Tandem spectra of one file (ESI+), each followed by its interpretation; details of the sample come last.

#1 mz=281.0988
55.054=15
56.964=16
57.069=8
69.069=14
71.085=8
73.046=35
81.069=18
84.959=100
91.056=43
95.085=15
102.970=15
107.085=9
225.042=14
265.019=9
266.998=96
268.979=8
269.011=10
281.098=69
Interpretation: Likely calcium adduct ion: CaC12H21N2OS+. RT = 515 s

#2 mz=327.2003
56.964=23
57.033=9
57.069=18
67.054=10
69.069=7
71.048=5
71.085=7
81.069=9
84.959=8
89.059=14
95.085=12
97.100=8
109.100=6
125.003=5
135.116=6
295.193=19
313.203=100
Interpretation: The ion is C14H31O8+. A better scan would help confirm this. Much of the strong signal is not assigned to this ion. RT = 516 s

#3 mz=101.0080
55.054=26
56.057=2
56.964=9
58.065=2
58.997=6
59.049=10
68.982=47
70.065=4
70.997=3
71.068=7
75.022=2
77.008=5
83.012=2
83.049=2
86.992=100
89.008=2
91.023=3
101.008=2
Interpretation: Likely magnesium adduct ion: MgC2H5O3+. RT = 516 s

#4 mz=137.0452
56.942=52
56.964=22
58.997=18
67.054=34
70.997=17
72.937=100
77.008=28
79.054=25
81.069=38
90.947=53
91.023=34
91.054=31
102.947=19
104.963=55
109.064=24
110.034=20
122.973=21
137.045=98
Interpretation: The ion is C5H5N4O+. Much of the strong signal is not assigned to this ion. RT = 516 s

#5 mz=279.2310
55.054=18 (C4H7+)
56.964=15
57.069=18 (C4H9+)
67.054=97 (C5H7+)
79.054=21 (C6H7+)
81.069=100 (C6H9+)
84.959=82
93.069=24 (C7H9+)
95.085=77 (C7H11+)
107.085=15 (C8H11+)
109.100=29 (C8H13+)
112.990=21
121.100=20 (C9H13+)
123.116=15 (C9H15+)
149.022=36
158.927=18
173.011=16
279.231=19 (C18H31O2+ precursor)
Interpretation: Ion formula probably C18H31O2+. RT = 517 s

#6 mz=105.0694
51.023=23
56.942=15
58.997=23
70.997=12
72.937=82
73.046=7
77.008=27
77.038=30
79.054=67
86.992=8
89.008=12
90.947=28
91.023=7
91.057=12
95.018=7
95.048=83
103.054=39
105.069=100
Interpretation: Ion formula probably C8H9+. Possibly formed in the source. RT = 517 s

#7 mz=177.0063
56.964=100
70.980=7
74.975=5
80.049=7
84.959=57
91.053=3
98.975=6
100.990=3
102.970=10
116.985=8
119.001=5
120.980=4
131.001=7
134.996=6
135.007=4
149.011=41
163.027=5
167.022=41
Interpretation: Likely calcium adduct ion: CaC4H9O5+. RT = 519 s

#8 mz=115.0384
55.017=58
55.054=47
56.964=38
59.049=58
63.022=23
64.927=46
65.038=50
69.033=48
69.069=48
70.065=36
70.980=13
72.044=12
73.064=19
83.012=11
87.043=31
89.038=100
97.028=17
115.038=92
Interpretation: Mass differences fit H2O to 97.028, CO to 87.043, CH2O2 to 69.033, C2H4O2 to 55.017. By mass alone: 97.028 C5H5O2+, 87.043 C4H7O2+, 83.012 C4H3O2+, 69.033 C4H5O+, 65.038 C5H5+, 63.022 C5H3+, 59.049 C3H7O+, 55.054 C4H7+, 55.017 C3H3O+. RT = 519 s

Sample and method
Mass spectrometer: Orbitrap Fusion Lumos
Method: C18 HSS T3, positive mode
Run type: blank
Study: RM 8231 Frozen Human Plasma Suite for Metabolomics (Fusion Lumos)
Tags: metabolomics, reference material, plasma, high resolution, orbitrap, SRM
